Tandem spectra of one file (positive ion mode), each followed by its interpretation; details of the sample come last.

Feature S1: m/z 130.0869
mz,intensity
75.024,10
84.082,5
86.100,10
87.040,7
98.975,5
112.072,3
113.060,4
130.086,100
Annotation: Tentative composition C6H12NO2+. RT = 5.2 min

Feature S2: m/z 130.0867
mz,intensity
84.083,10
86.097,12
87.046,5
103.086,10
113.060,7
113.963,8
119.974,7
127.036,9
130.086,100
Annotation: Ion formula C6H12NO2+; adduct and structure open. RT = 5.7 min

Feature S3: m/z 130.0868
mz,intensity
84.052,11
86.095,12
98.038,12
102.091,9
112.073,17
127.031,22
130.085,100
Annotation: Tentative composition C6H12NO2+. RT = 6.3 min

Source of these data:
MS platform: maXis
Run type: blank
Method: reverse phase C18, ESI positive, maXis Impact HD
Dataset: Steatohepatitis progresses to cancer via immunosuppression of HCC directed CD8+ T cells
